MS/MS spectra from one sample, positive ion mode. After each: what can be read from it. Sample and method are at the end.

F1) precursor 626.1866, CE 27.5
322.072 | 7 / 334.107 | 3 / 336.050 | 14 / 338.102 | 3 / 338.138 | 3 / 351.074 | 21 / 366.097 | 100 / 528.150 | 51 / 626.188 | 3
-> Candidate ion formulas, none certain: C31H32NO13+ (97% of fragment height). Assuming C31H32NO13+: peaks explained: 528.150 C26H26NO11+, 366.097 C20H16NO6+, 336.050 C18H10NO6+, 322.072 C18H12NO5+. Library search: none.

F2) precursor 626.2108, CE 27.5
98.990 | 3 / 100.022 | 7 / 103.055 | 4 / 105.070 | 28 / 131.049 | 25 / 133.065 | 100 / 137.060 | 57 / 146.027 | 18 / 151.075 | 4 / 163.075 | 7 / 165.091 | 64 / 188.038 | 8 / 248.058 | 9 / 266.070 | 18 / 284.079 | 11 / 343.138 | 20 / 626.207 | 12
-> Small ions: 105.070 C8H9+. Candidate ion formulas, none certain: C38H32N3O4S+ (100% of fragment height). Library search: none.

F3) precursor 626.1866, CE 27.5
282.076 | 17 C16H12NO4+ / 374.102 | 7 C22H16NO5+ / 418.128 | 32 C24H20NO6+ / 464.134 | 100 C25H22NO8+ / 626.187 | 78 C31H32NO13+ precursor
-> C31H32NO13+; most likely C31H31NO13 as [M+H]+. No structure assigned. Estimated probability 0.71.
Structure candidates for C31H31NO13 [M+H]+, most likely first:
  CCC(C)CC1C(=O)OC2c3cc(C(=O)O)cc(O)c3C3=C(C(=O)c4c(OC5OC(CO)C(O)C(O)C5O)cccc4C3=O)N12 (in silico): 10%
  other: 90%

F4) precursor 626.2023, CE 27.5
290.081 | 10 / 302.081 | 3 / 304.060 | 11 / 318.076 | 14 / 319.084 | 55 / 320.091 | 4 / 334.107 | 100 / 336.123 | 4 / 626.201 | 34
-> Candidate ion formulas, none certain: C35H32NO10+ (96% of fragment height). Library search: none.

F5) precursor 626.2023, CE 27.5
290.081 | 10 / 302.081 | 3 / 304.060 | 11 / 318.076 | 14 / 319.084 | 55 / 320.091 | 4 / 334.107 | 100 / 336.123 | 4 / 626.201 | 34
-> Candidate ion formulas, none certain: C35H32NO10+ (96% of fragment height). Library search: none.

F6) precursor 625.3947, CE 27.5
57.071 | 12 C4H9+ / 67.055 | 49 C5H7+ / 69.071 | 31 C5H9+ / 73.029 | 18 C3H5O2+ / 79.055 | 18 C6H7+ / 81.034 | 20 C5H5O+ / 81.071 | 68 C6H9+ / 83.086 | 23 C6H11+ / 85.065 | 13 C5H9O+ / 91.055 | 16 C7H7+ / 93.070 | 25 C7H9+ / 95.086 | 47 C7H11+ / 97.102 | 14 C7H13+ / 99.045 | 100 C5H7O2+ / 105.070 | 16 C8H9+ / 107.086 | 17 C8H11+ / 109.102 | 32 C8H13+ / 119.085 | 19 C9H11+ / 121.101 | 18 C9H13+ / 133.101 | 17 C10H13+ / 135.117 | 20 C10H15+ / 147.117 | 12 C11H15+ / 263.237 | 15 C18H31O+ / 280.262 | 20 / 371.258 | 14 C24H35O3+ / 389.268 | 13 C24H37O4+ / 469.295 | 11 / 505.313 | 12
-> Tentative composition C34H57O10+. Estimated probability 0.65.

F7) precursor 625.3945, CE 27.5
53.040 | 6 C4H5+ / 55.055 | 8 C4H7+ / 57.071 | 6 C4H9+ / 67.055 | 24 C5H7+ / 69.071 | 15 C5H9+ / 73.029 | 5 C3H5O2+ / 79.055 | 9 C6H7+ / 81.034 | 15 C5H5O+ / 81.071 | 30 C6H9+ / 83.086 | 11 C6H11+ / 85.029 | 7 C4H5O2+ / 85.065 | 15 C5H9O+ / 91.055 | 9 C7H7+ / 93.070 | 13 C7H9+ / 95.086 | 24 C7H11+ / 97.102 | 7 C7H13+ / 99.045 | 100 C5H7O2+ / 105.070 | 8 C8H9+ / 107.086 | 9 C8H11+ / 109.102 | 14 C8H13+ / 117.055 | 6 C5H9O3+ / 119.086 | 8 C9H11+ / 121.101 | 9 C9H13+ / 133.102 | 10 C10H13+ / 135.117 | 6 C10H15+ / 147.117 | 6 C11H15+ / 263.238 | 6 C18H31O+ / 280.263 | 14
-> Tentative composition C34H57O10+. Estimated probability 0.65.

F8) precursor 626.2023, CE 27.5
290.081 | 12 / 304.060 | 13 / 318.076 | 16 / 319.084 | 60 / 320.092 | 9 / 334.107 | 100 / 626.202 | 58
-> Candidate ion formulas, none certain: C35H32NO10+ (100% of fragment height). Assuming C35H32NO10+: fragment formulas: 334.107 C20H16NO4+, 320.092 C19H14NO4+, 318.076 C19H12NO4+, 304.060 C18H10NO4+, 290.081 C18H12NO3+. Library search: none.

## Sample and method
Source given for the study: Coptis chinensis
MS platform: Q Exactive
Dataset: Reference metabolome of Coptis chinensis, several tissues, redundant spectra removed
